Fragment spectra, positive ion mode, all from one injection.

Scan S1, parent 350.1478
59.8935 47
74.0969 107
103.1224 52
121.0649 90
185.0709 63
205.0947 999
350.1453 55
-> Small ions: 121.0649 C8H9O+, 74.0969 C4H12N+. tR 196 s.

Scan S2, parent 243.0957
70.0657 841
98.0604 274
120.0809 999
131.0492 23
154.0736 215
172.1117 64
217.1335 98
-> Small ions: 98.0604 C5H8NO+, 70.0657 C4H8N+. tR 179 s.

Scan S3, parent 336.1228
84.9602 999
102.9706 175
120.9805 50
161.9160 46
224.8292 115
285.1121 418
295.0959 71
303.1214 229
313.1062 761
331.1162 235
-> Likely calcium adduct ion: CaC14H22N3O4+. (p = 0.66). tR 141 s.

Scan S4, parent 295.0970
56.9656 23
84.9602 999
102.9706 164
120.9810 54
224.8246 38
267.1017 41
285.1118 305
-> Likely calcium adduct ion: CaC12H19N2O4+. (p = 0.51). tR 130 s.

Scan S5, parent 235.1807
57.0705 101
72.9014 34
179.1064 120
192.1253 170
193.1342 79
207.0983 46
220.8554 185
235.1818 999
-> Losses from the precursor: C3H6 to 193.1342. Small ions: 57.0705 C4H9+. tR 255 s.

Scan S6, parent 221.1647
55.0549 96 "C4H7+"
72.0814 999 "C4H10N+ valine immonium"
73.0473 237
91.0578 407
105.0702 303 "C8H9+ (piece *CCc1ccccc1)"
122.0966 455 "C8H12N+ (piece *NCCc1ccccc1)"
198.0245 35
221.1638 62 "C13H21N2O+ precursor"
-> Likely 2-amino-3-methyl-N-(2-phenylethyl)butanamide, CC(C)C(N)C(=O)NCCc1ccccc1 (C13H20N2O, [M+H]+). Likely class: Carboxylic acids and derivatives. (p = 0.72). tR 155 s.
Possible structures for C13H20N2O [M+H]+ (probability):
2-amino-3-methyl-N-(2-phenylethyl)butanamide, CC(C)C(N)C(=O)NCCc1ccccc1: 0.72
not listed: 0.28

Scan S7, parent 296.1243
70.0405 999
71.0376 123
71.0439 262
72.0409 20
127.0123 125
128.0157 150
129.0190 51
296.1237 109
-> Candidate ion formulas, none certain: C13H18N3O5+ 0.08. tR 295 s.

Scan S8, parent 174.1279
57.0342 29
58.0658 27 "C3H8N+"
88.0218 27
106.0655 37 "C7H8N+"
118.0652 88 "C8H8N+"
132.0808 253 "C9H10N+"
137.0414 61
144.0804 29 "C10H10N+"
145.0885 43 "C10H11N+•"
146.0600 55
158.0965 25 "C11H12N+"
159.1041 61 "C11H13N+•"
174.1277 999 "C12H16N+ precursor"
-> Likely 2,2,4-Trimethyl-1,2-dihydroquinoline, CC1=CC(C)(C)Nc2ccccc21 (C12H15N, [M+H]+). Likely class: Quinolines and derivatives. (p = 0.83). tR 117 s.
Possible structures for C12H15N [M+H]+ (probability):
2,2,4-Trimethyl-1,2-dihydroquinoline, CC1=CC(C)(C)Nc2ccccc21: 0.83
not listed: 0.17

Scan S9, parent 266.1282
62.0835 27
77.9070 30
83.9778 26
109.0755 43 "C6H9N2+"
130.0641 45
134.0833 36 "C8H10N2+•"
149.1069 35
197.1054 35
224.8325 81
236.1186 36 "C15H14N3+"
238.1340 175 "C15H16N3+"
248.1183 110 "C16H14N3+"
249.1015 58 "C16H13N2O+"
249.1263 211 "C16H15N3+•"
251.1049 58 "C15H13N3O+•"
266.1287 999 "C16H16N3O+ precursor"
-> Tentatively Colletotrichumine A, Cc1nc(C)c(C=C2C(=O)Nc3ccccc32)nc1C (C16H15N3O, [M+H]+). (p = 0.51). tR 189 s.
Possible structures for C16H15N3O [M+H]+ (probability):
Colletotrichumine A, Cc1nc(C)c(C=C2C(=O)Nc3ccccc32)nc1C: 0.51
(3,6-dimethylpyridazin-4-yl)-quinolin-3-ylmethanol, Cc1cc(C(O)c2cnc3ccccc3c2)c(C)nn1: 0.04
not listed: 0.45

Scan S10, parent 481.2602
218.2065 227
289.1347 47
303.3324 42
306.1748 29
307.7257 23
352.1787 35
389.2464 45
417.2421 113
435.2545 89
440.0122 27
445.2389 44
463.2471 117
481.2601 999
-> Losses from the precursor: 2 H2O to 445.2389, CH2O2 to 435.2545. tR 140 s.

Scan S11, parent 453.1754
55.0549 81 "C4H7+"
61.9965 32
82.8827 30
83.0498 149 "C5H7O+"
83.0546 29
111.0440 168 "C6H7O2+"
113.0597 37
127.0756 62 "C7H11O2+"
149.0231 507 "C8H5O3+"
155.0702 999 "C8H11O3+"
193.0289 34
193.0493 943 "C10H9O4+"
207.7800 30
237.0751 278 "C12H13O5+"
255.0863 99 "C12H15O6+"
265.0668 30
281.1007 161
365.1231 55 "C18H21O8+"
409.1497 188 "C20H25O9+"
453.1754 296 "C22H29O10+ precursor"
-> Tentatively O=C1CCCCC(=O)OCCOCCOC(=O)c2cccc(c2)C(=O)OCCOCCO1 or a related isomer (C22H28O10, [M+H]+). Likely class: Carboxylic acids and derivatives. (p = 0.51). tR 270 s.
Possible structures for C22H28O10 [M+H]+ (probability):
O=C1CCCCC(=O)OCCOCCOC(=O)c2ccccc2C(=O)OCCOCCO1: 0.30
O=C1CCCCC(=O)OCCOCCOC(=O)c2cccc(c2)C(=O)OCCOCCO1: 0.23
O=C1CCCCC(=O)OCCOCCOC(=O)c2ccc(cc2)C(=O)OCCOCCO1 (in silico): 0.03
not listed: 0.44

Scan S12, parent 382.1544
69.0703 24
182.0493 879 "C6H8N5S+"
194.0493 350 "C7H8N5S+"
224.8189 43
250.0890 21
250.1118 999 "C11H16N5S+ (piece *n1cnc2c(NCC=C(C)C)nc(SC)nc21)"
382.1541 214 "C16H24N5O4S+ precursor"
-> Likely CSc1nc(NCC=C(C)C)c2ncn(C3OC(CO)C(O)C3O)c2n1 (C16H23N5O4S, [M+H]+). Likely class: Purine nucleosides. (p = 0.77). tR 238 s.
Possible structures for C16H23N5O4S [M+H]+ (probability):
CSc1nc(NCC=C(C)C)c2ncn(C3OC(CO)C(O)C3O)c2n1: 0.77
not listed: 0.23

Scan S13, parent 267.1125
83.0571 21
84.9601 402
93.0701 59 "C7H9+"
102.9704 72
103.0540 24
121.0650 999 "C8H9O+"
147.0554 650 "C8H7N2O+"
222.1672 81
257.0803 91
267.1111 168 "C16H15N2O2+ precursor"
-> C16H15N2O2+; most likely C16H14N2O2 as [M+H]+. No structure assigned. A better scan would help confirm this. (p = 0.83). tR 126 s.
Possible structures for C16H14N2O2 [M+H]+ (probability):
O=c1c2ccccc2ncn1CCc1ccc(O)cc1 (in silico): 0.11
3-[2-(4-hydroxyphenyl)ethylimino]-1H-indol-2-one, O=C1Nc2ccccc2C1=NCCc1ccc(O)cc1: 0.05
4-(2-quinazolin-4-yloxyethyl)phenol, Oc1ccc(CCOc2ncnc3ccccc23)cc1: 0.03
not listed: 0.81

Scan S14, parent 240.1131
181.0758 999 "C12H9N2+"
198.1024 111 "C12H12N3+"
224.8116 27
224.8331 39
240.1130 342 "C14H14N3O+ precursor"
-> C14H14N3O+; most likely C14H13N3O as [M+H]+. No structure assigned. (p = 0.80). tR 133 s.

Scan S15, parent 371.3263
56.0853 38
91.0574 109
108.0625 43
173.8779 41
224.8402 117
268.2634 999 "C17H34NO+"
320.3088 47
-> Ion formula probably C21H43N2O3+. (p = 0.86). tR 315 s.

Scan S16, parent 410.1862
51.0712 50
220.8606 272
245.1072 999 "C17H13N2+"
273.1021 147 "C18H13N2O+"
297.9783 53
298.0985 57 "C19H12N3O+"
-> Ion formula probably C26H24N3O2+. (p = 0.59). tR 224 s.

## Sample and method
Sample origin: Escherichia coli
Instrument: Q Exactive HF
Preparation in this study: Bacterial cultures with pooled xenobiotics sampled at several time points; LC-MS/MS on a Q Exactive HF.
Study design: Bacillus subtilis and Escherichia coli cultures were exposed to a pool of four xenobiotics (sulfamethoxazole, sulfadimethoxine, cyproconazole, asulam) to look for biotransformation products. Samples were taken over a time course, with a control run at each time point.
Sample metadata: method: Q Exactive HF; time: time point 4
Project: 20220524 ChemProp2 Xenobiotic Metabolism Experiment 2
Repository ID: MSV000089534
